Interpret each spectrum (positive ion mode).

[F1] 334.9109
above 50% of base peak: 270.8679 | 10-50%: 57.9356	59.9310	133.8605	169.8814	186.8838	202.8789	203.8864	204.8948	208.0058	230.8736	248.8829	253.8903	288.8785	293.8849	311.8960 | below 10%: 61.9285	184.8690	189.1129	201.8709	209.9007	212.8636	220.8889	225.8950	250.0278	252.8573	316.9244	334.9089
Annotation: Likely inorganic or metal-containing ion. Retention 729 s.

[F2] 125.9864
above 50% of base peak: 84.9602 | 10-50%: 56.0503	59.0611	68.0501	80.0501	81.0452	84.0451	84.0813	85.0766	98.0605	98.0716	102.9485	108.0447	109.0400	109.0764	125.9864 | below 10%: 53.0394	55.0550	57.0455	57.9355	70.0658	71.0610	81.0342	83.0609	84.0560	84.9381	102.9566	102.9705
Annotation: Formula: undetermined. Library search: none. Retention 730 s.

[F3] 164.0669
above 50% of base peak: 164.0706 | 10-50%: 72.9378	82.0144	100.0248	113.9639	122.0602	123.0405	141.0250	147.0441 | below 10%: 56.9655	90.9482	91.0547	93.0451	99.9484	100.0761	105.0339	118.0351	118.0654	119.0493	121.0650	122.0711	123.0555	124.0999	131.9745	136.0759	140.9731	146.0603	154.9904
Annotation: Low-mass fragments fit 100.0761 C5H10NO+, 91.0547 C7H7+. Formula: undetermined. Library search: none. Retention 730 s.

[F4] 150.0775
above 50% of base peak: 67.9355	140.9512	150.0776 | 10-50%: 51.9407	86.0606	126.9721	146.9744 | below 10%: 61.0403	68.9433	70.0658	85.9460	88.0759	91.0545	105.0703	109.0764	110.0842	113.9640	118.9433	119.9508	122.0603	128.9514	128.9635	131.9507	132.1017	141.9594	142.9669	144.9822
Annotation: Likely inorganic or metal-containing ion. Retention 731 s.

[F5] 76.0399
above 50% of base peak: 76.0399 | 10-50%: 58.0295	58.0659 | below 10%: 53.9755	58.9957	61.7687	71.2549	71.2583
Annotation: Ion C2H6NO2+, likely [M+H]+ of C2H5NO2; structure open. Class: Carboxylic acids and derivatives. Retention 733 s.
Assigned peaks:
58.0295: C2H4NO+
76.0399: C2H6NO2+ precursor
Ranked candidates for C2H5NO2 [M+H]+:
Glycine, NCC(=O)O: 39%
2-hydroxyacetamide, NC(=O)CO: 3%
something else: 58%

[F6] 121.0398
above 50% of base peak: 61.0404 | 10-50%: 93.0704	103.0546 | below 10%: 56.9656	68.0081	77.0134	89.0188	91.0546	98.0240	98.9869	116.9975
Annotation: Formula candidates: C6H5N2O+, score 0.83. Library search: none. Retention 733 s.

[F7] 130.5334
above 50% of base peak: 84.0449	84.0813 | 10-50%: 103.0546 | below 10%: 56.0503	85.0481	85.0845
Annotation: Formula: undetermined. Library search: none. Retention 733 s.

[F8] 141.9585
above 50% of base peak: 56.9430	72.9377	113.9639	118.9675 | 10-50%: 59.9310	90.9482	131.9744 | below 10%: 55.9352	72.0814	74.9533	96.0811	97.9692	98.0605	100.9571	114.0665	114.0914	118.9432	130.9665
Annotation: Likely inorganic or metal-containing ion. Retention 733 s.

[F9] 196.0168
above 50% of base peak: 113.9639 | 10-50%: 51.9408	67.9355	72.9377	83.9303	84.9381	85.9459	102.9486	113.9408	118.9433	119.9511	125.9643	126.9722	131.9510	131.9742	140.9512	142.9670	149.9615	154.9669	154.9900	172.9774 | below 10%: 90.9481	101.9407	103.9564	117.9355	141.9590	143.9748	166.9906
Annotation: Likely inorganic or metal-containing ion. Retention 734 s.

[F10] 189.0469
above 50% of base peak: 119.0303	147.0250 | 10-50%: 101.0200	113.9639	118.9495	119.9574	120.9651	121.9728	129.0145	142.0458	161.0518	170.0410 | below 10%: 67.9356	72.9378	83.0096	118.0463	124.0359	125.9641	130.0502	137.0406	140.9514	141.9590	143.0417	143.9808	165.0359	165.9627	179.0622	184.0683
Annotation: Mass differences fit CO to 161.0518. Low-mass fragments fit 130.0502 C5H8NO3+. Formula: undetermined. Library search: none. Retention 734 s.

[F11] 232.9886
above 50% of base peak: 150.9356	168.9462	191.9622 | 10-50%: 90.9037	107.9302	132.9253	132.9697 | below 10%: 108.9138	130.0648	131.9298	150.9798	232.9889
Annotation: Likely inorganic or metal-containing ion. Retention 736 s.

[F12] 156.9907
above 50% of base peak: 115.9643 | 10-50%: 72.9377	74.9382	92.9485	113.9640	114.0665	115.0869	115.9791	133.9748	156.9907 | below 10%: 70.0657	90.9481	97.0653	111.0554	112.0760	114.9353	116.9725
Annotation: Likely inorganic or metal-containing ion. Retention 736 s.

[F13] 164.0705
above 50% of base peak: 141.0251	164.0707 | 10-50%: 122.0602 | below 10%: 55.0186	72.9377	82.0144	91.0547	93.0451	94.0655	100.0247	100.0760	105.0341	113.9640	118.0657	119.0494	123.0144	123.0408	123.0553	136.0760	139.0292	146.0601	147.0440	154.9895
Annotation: Ion C9H10NO2+, likely [M+H]+ of C9H9NO2; structure open. Retention 737 s.

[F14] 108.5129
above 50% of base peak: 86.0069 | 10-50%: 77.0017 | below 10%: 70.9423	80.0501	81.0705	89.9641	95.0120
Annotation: Formula: undetermined. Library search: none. Retention 737 s.

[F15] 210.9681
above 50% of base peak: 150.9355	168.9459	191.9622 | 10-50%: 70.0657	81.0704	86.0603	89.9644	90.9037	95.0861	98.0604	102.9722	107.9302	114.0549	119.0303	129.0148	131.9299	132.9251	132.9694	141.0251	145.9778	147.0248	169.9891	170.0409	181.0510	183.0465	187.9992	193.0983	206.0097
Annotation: Formula: undetermined. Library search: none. Retention 738 s.

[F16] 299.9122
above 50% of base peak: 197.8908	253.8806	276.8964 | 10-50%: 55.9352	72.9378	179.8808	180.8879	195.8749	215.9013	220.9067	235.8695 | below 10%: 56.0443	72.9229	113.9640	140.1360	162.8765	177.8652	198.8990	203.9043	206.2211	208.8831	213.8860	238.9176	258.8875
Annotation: Likely inorganic or metal-containing ion. Retention 740 s.

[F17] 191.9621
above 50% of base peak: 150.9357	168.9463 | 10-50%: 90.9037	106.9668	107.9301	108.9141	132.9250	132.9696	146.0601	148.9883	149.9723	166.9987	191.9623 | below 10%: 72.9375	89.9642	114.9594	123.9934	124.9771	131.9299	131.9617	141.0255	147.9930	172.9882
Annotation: Probably not a sample metabolite as such: iron adduct ion, FeC3H7N3OCl+. Retention 741 s.

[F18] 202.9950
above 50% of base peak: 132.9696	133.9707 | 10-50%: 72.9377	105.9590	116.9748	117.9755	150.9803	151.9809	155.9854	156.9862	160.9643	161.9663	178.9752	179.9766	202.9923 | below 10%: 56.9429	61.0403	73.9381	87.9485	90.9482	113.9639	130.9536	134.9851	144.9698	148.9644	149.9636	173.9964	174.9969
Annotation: Likely inorganic or metal-containing ion. Retention 742 s.

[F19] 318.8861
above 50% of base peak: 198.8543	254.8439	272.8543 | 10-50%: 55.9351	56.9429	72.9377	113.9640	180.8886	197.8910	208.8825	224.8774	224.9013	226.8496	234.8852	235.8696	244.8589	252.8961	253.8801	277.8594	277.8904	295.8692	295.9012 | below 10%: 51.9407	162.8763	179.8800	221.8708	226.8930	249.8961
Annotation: Likely inorganic or metal-containing ion. Retention 744 s.

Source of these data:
Mass spectrometer: Q Exactive Plus
Method: positive mode, Q Exactive Plus
Run type: standard
Material: carnitine standard
Title: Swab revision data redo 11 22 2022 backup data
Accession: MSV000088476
